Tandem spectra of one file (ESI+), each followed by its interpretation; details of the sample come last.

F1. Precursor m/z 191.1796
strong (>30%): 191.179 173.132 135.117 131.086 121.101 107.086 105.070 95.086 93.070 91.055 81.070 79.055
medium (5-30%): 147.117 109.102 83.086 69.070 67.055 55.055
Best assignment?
Composition C14H23+; not identified further. Confidence 0.98. Eluted at 497 s.
Assigned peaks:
- m/z 191.179 precursor
- m/z 147.117 C11H15+
- m/z 135.117 C10H15+
- m/z 121.101 C9H13+
- m/z 109.102 C8H13+
- m/z 107.086 C8H11+
- m/z 105.070 C8H9+
- m/z 95.086 C7H11+
- m/z 93.070 C7H9+
- m/z 91.055 C7H7+
- m/z 83.086 C6H11+
- m/z 81.070 C6H9+
- m/z 79.055 C6H7+
- m/z 69.070 C5H9+
- m/z 67.055 C5H7+
- m/z 55.055 C4H7+

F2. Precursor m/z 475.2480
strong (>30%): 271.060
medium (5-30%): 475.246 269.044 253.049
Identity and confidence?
Ion formula probably C30H35O5+. Confidence 0.74. Eluted at 563 s.
Structure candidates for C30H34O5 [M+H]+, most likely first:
- Psidial A, C=C1CCC2C(c3ccccc3)c3c(O)c(C=O)c(O)c(C=O)c3OC2(C)CCC2C1CC2(C)C: 0.13
- CC(C)=CCCC(C)=CCCC(C)=CCOc1c(O)cc2oc(-c3ccccc3)cc(=O)c2c1O: 0.12
- CC(C)=CCCC(C)=CCCC(C)=CCOc1cc2oc(-c3ccccc3)cc(=O)c2c(O)c1O: 0.11
- Guajadial B, CC1=CCC(C)(C)C=CCC2(C)Oc3c(C=O)c(O)c(C=O)c(O)c3C(c3ccccc3)C2CC1: 0.10
- Guajadial C, CC(C)C1CCC(C)C2CCC3(C=C12)CC(c1ccccc1)c1c(O)c(C=O)c(O)c(C=O)c1O3: 0.04
- none of these: 0.50
Assigned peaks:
- m/z 475.246 precursor
- m/z 271.060 C15H11O5+
- m/z 269.044 C15H9O5+
- m/z 253.049 C15H9O4+

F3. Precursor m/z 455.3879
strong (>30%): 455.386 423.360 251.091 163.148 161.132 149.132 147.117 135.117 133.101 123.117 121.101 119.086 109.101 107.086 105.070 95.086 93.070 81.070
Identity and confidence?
Tentative formulas, best first: C31H51O2+, score 0.79. Assuming C31H51O2+: fragments: 163.148 C12H19+, 161.132 C12H17+, 149.132 C11H17+, 147.117 C11H15+, 135.117 C10H15+, 133.101 C10H13+, 123.117 C9H15+, 121.101 C9H13+, 119.086 C9H11+, 109.101 C8H13+, 107.086 C8H11+, 105.070 C8H9+, 95.086 C7H11+, 93.070 C7H9+, 81.070 C6H9+. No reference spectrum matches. Eluted at 541 s.

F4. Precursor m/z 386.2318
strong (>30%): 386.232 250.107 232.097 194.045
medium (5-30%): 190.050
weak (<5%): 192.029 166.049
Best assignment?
Ion formula probably C23H32NO4+. Confidence 0.63. Eluted at 471 s.
Assigned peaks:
- m/z 386.232 precursor
- m/z 250.107 C13H16NO4+
- m/z 232.097 C13H14NO3+
- m/z 194.045 C9H8NO4+
- m/z 192.029 C9H6NO4+
- m/z 190.050 C10H8NO3+
- m/z 166.049 C8H8NO3+

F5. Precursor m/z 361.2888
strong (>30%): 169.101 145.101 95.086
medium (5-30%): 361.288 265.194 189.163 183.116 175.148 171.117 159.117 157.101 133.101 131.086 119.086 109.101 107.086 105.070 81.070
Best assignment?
Ion formula probably C27H37+. Confidence 0.63. Eluted at 519 s.
Assigned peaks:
- m/z 361.288 precursor
- m/z 265.194 C20H25+
- m/z 189.163 C14H21+
- m/z 183.116 C14H15+
- m/z 175.148 C13H19+
- m/z 171.117 C13H15+
- m/z 169.101 C13H13+
- m/z 159.117 C12H15+
- m/z 157.101 C12H13+
- m/z 145.101 C11H13+
- m/z 133.101 C10H13+
- m/z 131.086 C10H11+
- m/z 119.086 C9H11+
- m/z 109.101 C8H13+
- m/z 107.086 C8H11+
- m/z 105.070 C8H9+
- m/z 95.086 C7H11+
- m/z 81.070 C6H9+

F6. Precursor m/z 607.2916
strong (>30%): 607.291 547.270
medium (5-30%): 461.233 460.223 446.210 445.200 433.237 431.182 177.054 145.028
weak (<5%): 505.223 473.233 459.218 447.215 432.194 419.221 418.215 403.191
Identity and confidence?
Ion formula probably C36H39N4O5+. Confidence 0.55. Eluted at 535 s.
Assigned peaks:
- m/z 607.291 precursor
- m/z 547.270 C34H35N4O3+
- m/z 505.223 C31H29N4O3+
- m/z 460.223 C27H30N3O4+
- m/z 177.054 C10H9O3+
- m/z 145.028 C9H5O2+

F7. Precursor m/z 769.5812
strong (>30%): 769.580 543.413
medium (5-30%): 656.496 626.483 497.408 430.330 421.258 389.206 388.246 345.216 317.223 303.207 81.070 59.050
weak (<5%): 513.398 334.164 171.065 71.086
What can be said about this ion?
Low-mass fragments fit 81.070 C6H9+, 71.086 C5H11+, 59.050 C3H7O+. No formula scored well. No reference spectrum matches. Eluted at 583 s.

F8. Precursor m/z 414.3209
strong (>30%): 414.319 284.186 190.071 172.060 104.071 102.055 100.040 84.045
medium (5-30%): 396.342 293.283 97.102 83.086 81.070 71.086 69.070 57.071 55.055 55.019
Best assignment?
Low-mass fragments fit 104.071 C4H10NO2+, 102.055 C4H8NO2+, 100.040 C4H6NO2+, 97.102 C7H13+, 84.045 C4H6NO+, 83.086 C6H11+, 81.070 C6H9+, 71.086 C5H11+, 69.070 C5H9+, 57.071 C4H9+, 55.055 C4H7+, 55.019 C3H3O+. No formula scored well. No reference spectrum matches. Eluted at 486 s.

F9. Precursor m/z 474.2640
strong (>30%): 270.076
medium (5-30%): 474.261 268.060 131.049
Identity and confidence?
Tentative formulas, best first: C30H36NO4+, score 0.82. Top candidate: [M+H]+ of C30H35NO4. Assuming C30H36NO4+: fragment formulas: 270.076 C15H12NO4+, 268.060 C15H10NO4+, 131.049 C9H7O+. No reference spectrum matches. Eluted at 469 s.

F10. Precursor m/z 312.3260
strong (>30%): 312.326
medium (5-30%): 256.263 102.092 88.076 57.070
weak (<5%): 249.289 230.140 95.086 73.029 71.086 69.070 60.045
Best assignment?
Tentatively N-(4-methylpentyl)tetradecanamide, CCCCCCCCCCCCCC(=O)NCCCC(C)C or a related isomer (C20H41NO, [M+H]+). Likely class: Fatty Acyls. Confidence 0.52. Eluted at 524 s.
Assigned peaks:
- m/z 312.326 precursor
- m/z 256.263 C16H34NO+
- m/z 102.092 C5H12NO+
- m/z 95.086 C7H11+
- m/z 88.076 C4H10NO+
- m/z 71.086 C5H11+
- m/z 69.070 C5H9+
- m/z 60.045 C2H6NO+
- m/z 57.070 C4H9+

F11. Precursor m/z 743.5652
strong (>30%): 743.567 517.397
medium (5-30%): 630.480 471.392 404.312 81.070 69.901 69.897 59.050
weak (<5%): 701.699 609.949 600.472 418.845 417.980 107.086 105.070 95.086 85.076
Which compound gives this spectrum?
Low-mass fragments fit 107.086 C8H11+, 105.070 C8H9+, 95.086 C7H11+, 85.076 C4H9N2+, 81.070 C6H9+, 59.050 C3H7O+. No formula scored well. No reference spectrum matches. Eluted at 581 s.

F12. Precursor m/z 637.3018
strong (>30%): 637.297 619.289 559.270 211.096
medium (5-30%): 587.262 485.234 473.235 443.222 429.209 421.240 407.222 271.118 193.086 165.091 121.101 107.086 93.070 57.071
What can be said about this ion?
Tentative formulas, best first: C36H45O10+, score 0.80; C37H41N4O6+, score 0.19. Top candidate: [M+H]+ of C36H44O10. Assuming C36H45O10+: main product ions: 619.289 C36H43O9+, 559.270 C34H39O7+, 485.234 C31H33O5+, 443.222 C29H31O4+, 429.209 C28H29O4+, 421.240 C27H33O4+, 407.222 C26H31O4+, 271.118 C13H19O6+, 211.096 C11H15O4+, 193.086 C11H13O3+, 165.091 C10H13O2+, 121.101 C9H13+, 107.086 C8H11+, 93.070 C7H9+, 57.071 C4H9+. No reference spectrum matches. Eluted at 533 s.

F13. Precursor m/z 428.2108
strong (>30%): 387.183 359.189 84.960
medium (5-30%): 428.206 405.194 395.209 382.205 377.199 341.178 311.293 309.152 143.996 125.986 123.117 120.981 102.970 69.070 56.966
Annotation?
Mass differences fit CH2O2 to 382.205. Low-mass fragments fit 123.117 C9H15+, 69.070 C5H9+. No formula scored well. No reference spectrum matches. Eluted at 458 s.

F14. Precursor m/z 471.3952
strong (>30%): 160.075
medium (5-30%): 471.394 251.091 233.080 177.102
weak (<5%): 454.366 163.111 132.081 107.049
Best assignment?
Tentatively N-arachinoyl-5-hydroxytryptamide, CCCCCCCCCCCCCCCCCCCC(=O)NCCc1c[nH]c2ccc(O)cc12 or a related isomer (C30H50N2O2, [M+H]+). Likely class: Indoles and derivatives. Confidence 0.53. Eluted at 538 s.
Structure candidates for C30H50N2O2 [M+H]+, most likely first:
- N-arachinoyl-5-hydroxytryptamide, CCCCCCCCCCCCCCCCCCCC(=O)NCCc1c[nH]c2ccc(O)cc12: 0.53
- none of these: 0.47
Assigned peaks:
- m/z 471.394 precursor
- m/z 177.102 C10H13N2O+
- m/z 163.111 C11H15O+
- m/z 160.075 C10H10NO+
- m/z 132.081 C9H10N+
- m/z 107.049 C7H7O+

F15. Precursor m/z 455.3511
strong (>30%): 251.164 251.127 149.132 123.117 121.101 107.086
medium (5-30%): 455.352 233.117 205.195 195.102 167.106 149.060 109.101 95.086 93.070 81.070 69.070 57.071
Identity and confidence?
Composition C30H47O3+; not identified further. Confidence 1.00. Eluted at 589 s.
Structure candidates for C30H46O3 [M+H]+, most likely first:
- CC1=CCCC2(CC(CC(C)C)C3=C(O2)C(C)(C)C(=O)C(C)(C)C3=O)C2CC(C)(C)C2CC1: 0.04
- C=C1CCCC2(C)OC3=C(C(=O)C(C)(C)C(=O)C3(C)C)C(CC(C)C)C2CC2C1CC2(C)C: 0.04
- CC(C)CC1C2=C(OC3(C)C=C4C(C(C)C)CCC(C)C4CC13)C(C)(C)C(=O)C(C)(C)C2=O: 0.04
- C=C1CCC2C(CC(C)C)C3=C(OC2(C)CCC2C1CC2(C)C)C(C)(C)C(=O)C(C)(C)C3=O: 0.04
- none of these: 0.84
Assigned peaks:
- m/z 455.352 precursor
- m/z 251.164 C15H23O3+
- m/z 233.117 C14H17O3+
- m/z 205.195 C15H25+
- m/z 195.102 C11H15O3+
- m/z 167.106 C10H15O2+
- m/z 149.132 C11H17+
- m/z 149.060 C9H9O2+
- m/z 123.117 C9H15+
- m/z 121.101 C9H13+
- m/z 109.101 C8H13+
- m/z 107.086 C8H11+
- m/z 95.086 C7H11+
- m/z 93.070 C7H9+
- m/z 81.070 C6H9+
- m/z 69.070 C5H9+
- m/z 57.071 C4H9+

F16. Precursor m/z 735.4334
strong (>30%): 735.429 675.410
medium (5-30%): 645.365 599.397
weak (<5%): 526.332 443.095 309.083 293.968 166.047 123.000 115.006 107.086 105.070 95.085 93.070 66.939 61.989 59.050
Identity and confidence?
Low-mass fragments fit 107.086 C8H11+, 105.070 C8H9+, 95.085 C7H11+, 93.070 C7H9+, 59.050 C3H7O+. No formula scored well. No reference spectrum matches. Eluted at 546 s.

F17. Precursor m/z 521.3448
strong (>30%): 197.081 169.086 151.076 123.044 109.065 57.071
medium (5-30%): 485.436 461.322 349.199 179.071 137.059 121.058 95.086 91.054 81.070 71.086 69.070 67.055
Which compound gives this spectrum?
Low-mass fragments fit 109.065 C7H9O+, 95.086 C7H11+, 91.054 C7H7+, 81.070 C6H9+, 71.086 C5H11+, 69.070 C5H9+, 67.055 C5H7+, 57.071 C4H9+. Tentative formulas, best first: C28H50NaO7+, score 0.28. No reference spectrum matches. Eluted at 522 s.

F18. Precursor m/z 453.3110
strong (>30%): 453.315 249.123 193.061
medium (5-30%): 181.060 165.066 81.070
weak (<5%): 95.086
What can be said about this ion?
Ion formula probably C28H41N2O3+. Confidence 0.73. Eluted at 466 s.
Assigned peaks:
- m/z 453.315 precursor
- m/z 249.123 C13H17N2O3+
- m/z 193.061 C9H9N2O3+
- m/z 181.060 C8H9N2O3+
- m/z 165.066 C8H9N2O2+
- m/z 95.086 C7H11+
- m/z 81.070 C6H9+

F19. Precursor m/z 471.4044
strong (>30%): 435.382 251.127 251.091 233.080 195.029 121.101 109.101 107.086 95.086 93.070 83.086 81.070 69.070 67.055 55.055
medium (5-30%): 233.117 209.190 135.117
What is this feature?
Low-mass fragments fit 135.117 C10H15+, 121.101 C9H13+, 109.101 C8H13+, 107.086 C8H11+, 95.086 C7H11+, 93.070 C7H9+, 83.086 C6H11+, 81.070 C6H9+, 69.070 C5H9+, 67.055 C5H7+, 55.055 C4H7+. No formula scored well. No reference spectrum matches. Eluted at 514 s.

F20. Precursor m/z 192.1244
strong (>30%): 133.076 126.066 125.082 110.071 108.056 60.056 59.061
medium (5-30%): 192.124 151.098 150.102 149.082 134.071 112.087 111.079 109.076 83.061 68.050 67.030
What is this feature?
Likely formula C9H13N5 ([M+H]+, ion C9H14N5+). Confidence 0.79. Eluted at 567 s.
Assigned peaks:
- m/z 192.124 precursor
- m/z 151.098 C7H11N4+
- m/z 150.102 C8H12N3+
- m/z 149.082 C7H9N4+
- m/z 134.071 C7H8N3+
- m/z 133.076 C8H9N2+
- m/z 125.082 C5H9N4+
- m/z 112.087 C5H10N3+
- m/z 110.071 C5H8N3+
- m/z 109.076 C6H9N2+
- m/z 108.056 C5H6N3+
- m/z 83.061 C4H7N2+
- m/z 68.050 C4H6N+
- m/z 67.030 C3H3N2+
- m/z 59.061 C2H7N2+

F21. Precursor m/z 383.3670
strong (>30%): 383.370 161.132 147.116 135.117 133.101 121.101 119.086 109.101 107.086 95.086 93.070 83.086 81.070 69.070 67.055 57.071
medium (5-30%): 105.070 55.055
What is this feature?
Tentative formulas, best first: C28H47+, score 0.90. Assuming C28H47+: fragment formulas: 161.132 C12H17+, 147.116 C11H15+, 135.117 C10H15+, 133.101 C10H13+, 121.101 C9H13+, 119.086 C9H11+, 109.101 C8H13+, 107.086 C8H11+, 105.070 C8H9+, 95.086 C7H11+, 93.070 C7H9+, 83.086 C6H11+, 81.070 C6H9+, 69.070 C5H9+, 67.055 C5H7+, 57.071 C4H9+, 55.055 C4H7+. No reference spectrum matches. Eluted at 531 s.

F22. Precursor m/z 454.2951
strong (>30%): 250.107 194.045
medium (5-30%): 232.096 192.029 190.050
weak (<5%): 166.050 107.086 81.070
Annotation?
Tentative formulas, best first: C28H40NO4+, score 0.89. Top candidate: [M+H]+ of C28H39NO4. Assuming C28H40NO4+: fragments: 250.107 C13H16NO4+, 232.096 C13H14NO3+, 194.045 C9H8NO4+, 192.029 C9H6NO4+, 190.050 C10H8NO3+, 166.050 C8H8NO3+, 107.086 C8H11+, 81.070 C6H9+. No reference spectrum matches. Eluted at 523 s.

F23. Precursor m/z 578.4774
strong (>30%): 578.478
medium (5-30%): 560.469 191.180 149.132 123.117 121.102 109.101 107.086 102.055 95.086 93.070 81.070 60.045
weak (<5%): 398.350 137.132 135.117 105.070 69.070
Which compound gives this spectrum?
Tentatively CC1(C)CCCC2(C)C1CCC1(C)C2CCC2C3(C)CCC(C(CO)CC(O)C(O)C(O)C(O)CN)C3CCC21C or a related isomer (C35H63NO5, [M+H]+). Confidence 0.51. Eluted at 456 s.
Structure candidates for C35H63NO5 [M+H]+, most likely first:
- CC1(C)CCCC2(C)C1CCC1(C)C2CCC2C3(C)CCC(C(CO)CC(O)C(O)C(O)C(O)CN)C3CCC21C: 0.35
- 35-Amino-30,31,32,33,34-bacteriohopanepentol, CC(C(O)C(O)C(O)C(O)C(O)CN)C1CCC2(C)C1CCC1(C)C2CCC2C3(C)CCCC(C)(C)C3CCC21C: 0.08
- none of these: 0.57
Assigned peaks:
- m/z 578.478 precursor
- m/z 560.469 C35H62NO4+
- m/z 191.180 C14H23+
- m/z 149.132 C11H17+
- m/z 137.132 C10H17+
- m/z 135.117 C10H15+
- m/z 123.117 C9H15+
- m/z 121.102 C9H13+
- m/z 109.101 C8H13+
- m/z 107.086 C8H11+
- m/z 105.070 C8H9+
- m/z 102.055 C4H8NO2+
- m/z 95.086 C7H11+
- m/z 93.070 C7H9+
- m/z 81.070 C6H9+
- m/z 69.070 C5H9+
- m/z 60.045 C2H6NO+

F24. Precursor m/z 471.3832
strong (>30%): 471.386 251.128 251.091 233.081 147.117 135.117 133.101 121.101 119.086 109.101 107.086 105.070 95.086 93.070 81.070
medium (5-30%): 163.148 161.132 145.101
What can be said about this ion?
Likely formula C31H50O3 ([M+H]+, ion C31H51O3+). Confidence 0.87. Eluted at 522 s.
Assigned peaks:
- m/z 471.386 precursor
- m/z 163.148 C12H19+
- m/z 161.132 C12H17+
- m/z 147.117 C11H15+
- m/z 145.101 C11H13+
- m/z 135.117 C10H15+
- m/z 133.101 C10H13+
- m/z 121.101 C9H13+
- m/z 119.086 C9H11+
- m/z 109.101 C8H13+
- m/z 107.086 C8H11+
- m/z 105.070 C8H9+
- m/z 95.086 C7H11+
- m/z 93.070 C7H9+
- m/z 81.070 C6H9+

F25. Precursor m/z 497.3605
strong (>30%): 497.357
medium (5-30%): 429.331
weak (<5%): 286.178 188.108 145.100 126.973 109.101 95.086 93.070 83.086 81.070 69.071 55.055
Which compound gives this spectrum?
Low-mass fragments fit 109.101 C8H13+, 95.086 C7H11+, 93.070 C7H9+, 83.086 C6H11+, 81.070 C6H9+, 69.071 C5H9+, 55.055 C4H7+. No formula scored well. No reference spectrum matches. Eluted at 535 s.

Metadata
MS platform: Q Exactive Plus
Material: backyard soil
State: CA
Extract: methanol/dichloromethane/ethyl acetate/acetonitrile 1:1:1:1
Setting: city: Ladera Ranch
Method: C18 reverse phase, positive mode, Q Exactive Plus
Study: Universtiy of Oklahoma USA soils 2019
MassIVE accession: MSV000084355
